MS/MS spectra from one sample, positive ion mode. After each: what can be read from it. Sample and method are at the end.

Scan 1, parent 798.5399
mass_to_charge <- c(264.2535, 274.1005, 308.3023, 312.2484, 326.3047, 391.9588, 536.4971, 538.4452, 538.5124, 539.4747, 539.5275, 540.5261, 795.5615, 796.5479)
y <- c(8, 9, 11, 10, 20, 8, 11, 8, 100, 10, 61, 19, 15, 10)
ann <- c(NA, NA, NA, NA, "C20H40NO2+", NA, NA, "C32H60NO5+", NA, NA, NA, NA, NA, NA)
Call: A weak lead: SHexCer 34:0;O3, C40H79NO12S, [M+H]+. (p = 0.58). tR 5.9 min.

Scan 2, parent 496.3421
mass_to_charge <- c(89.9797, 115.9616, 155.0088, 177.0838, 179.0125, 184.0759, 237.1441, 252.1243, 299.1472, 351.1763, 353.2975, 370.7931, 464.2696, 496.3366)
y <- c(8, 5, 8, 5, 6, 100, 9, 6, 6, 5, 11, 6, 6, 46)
ann <- c(NA, NA, NA, NA, NA, "C12H10NO+", NA, NA, NA, NA, NA, NA, NA, "C24H51NO7P+ precursor")
Call: Composition C24H51NO7P+; not identified further. This scan alone may not settle the call. (p = 0.97). tR 5.9 min.

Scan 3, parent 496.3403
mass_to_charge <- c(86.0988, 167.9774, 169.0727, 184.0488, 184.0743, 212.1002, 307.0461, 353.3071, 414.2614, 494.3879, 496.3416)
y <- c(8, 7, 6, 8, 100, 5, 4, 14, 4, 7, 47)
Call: Composition C24H51NO7P+; not identified further. tR 5.9 min.

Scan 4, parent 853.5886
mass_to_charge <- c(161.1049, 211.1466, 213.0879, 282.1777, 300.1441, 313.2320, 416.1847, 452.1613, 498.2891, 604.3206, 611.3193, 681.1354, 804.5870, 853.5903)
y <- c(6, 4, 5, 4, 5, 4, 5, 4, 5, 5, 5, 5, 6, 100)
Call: Best ion formula, uncertain: C42H86NaO15+. This ion alone may not settle the call. tR 5.9 min.

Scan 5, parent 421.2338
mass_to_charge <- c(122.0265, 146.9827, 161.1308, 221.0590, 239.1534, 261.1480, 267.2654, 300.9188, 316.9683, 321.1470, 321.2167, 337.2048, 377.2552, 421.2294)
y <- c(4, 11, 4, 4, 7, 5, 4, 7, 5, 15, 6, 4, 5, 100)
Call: Best ion formula, uncertain: C18H39NaO7P+. tR 5.9 min.

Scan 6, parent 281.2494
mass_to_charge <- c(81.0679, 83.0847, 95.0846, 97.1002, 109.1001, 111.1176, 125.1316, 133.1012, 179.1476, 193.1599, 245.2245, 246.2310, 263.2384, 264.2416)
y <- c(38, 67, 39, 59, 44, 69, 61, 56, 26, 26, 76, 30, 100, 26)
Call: Losses from the precursor: H2O to 263.2384. No formula scored well. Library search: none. tR 6.0 min.

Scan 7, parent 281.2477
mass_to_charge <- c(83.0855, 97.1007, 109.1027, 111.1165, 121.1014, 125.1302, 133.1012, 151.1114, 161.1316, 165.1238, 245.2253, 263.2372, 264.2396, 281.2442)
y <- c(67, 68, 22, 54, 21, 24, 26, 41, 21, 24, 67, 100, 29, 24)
ann <- c("C6H11+", "C7H13+", NA, "C8H15+", "C9H13+", NA, "C10H13+", "C10H15O+", NA, NA, "C18H29+", "C18H31O+", NA, "C18H33O2+ precursor")
Call: Ion C18H33O2+, likely [M+H]+ of C18H32O2; structure open. Class: Fatty Acyls. (p = 0.83). tR 6.0 min.

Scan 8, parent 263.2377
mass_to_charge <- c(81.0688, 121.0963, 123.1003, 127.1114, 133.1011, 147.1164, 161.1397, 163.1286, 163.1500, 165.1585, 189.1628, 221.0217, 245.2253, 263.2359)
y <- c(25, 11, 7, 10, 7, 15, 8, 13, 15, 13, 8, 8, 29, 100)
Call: Composition C18H31O+; not identified further. tR 6.0 min.

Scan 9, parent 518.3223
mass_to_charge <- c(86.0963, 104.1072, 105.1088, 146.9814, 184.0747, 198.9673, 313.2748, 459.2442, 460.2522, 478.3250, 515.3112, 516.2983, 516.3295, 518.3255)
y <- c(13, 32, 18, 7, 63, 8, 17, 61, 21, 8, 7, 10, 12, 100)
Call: Low-mass fragments fit 104.1072 C5H14NO+, 86.0963 C5H12N+. No formula scored well. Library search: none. tR 6.1 min.

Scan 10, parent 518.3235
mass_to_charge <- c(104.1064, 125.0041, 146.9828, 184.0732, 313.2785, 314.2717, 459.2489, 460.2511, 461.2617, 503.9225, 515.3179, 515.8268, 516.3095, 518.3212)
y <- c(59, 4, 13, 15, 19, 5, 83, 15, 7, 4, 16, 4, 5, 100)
ann <- c("C5H14NO+", NA, NA, NA, NA, NA, "C21H41NaO7P+", NA, "C21H43NaO7P+", NA, NA, NA, NA, "C24H50NNaO7P+ precursor")
Call: A weak lead: LPC 16:0, C24H50NO7P, [M+Na]+. (p = 0.57). tR 6.1 min.

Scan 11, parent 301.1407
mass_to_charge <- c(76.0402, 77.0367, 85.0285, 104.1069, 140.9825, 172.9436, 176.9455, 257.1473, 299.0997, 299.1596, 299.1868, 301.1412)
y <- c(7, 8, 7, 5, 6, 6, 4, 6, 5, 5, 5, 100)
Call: Best ion formula, uncertain: C16H22NaO4+. tR 6.1 min.

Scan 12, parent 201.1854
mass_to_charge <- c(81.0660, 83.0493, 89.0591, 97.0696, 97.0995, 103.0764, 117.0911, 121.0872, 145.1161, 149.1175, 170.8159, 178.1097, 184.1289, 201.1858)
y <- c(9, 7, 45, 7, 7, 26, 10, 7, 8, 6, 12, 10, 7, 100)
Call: Ion C12H25O2+, likely [M+H]+ of C12H24O2; structure open. tR 6.1 min.

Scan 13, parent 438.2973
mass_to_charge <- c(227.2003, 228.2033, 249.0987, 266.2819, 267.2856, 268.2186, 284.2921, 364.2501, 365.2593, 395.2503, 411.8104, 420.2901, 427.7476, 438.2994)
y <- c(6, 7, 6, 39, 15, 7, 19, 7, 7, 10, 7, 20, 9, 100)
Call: Best ion formula, uncertain: C21H45NO6P+. tR 6.2 min.

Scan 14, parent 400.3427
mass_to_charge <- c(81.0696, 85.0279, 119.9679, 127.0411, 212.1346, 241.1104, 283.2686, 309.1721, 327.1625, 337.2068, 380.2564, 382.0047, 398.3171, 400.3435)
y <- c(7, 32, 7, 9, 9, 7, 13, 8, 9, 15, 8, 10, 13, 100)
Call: Best ion formula, uncertain: C23H46NO4+. tR 6.2 min.

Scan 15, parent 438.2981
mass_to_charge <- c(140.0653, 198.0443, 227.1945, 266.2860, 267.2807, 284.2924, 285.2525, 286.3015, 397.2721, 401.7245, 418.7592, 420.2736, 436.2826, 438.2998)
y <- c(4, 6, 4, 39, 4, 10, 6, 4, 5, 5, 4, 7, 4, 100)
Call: Composition C21H45NO6P+; not identified further. tR 6.2 min.

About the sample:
Source: Homo sapiens
MS platform: impact
Preparation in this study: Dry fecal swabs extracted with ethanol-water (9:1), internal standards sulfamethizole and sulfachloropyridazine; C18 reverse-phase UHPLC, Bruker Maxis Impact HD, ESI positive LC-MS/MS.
Sample: method: C18 reverse phase, ESI positive, Maxis Impact HD; material: feces; clinical group: healthy; time: day 12; extract: ethanol-water (9:1)
Project: Malawi Legume Study
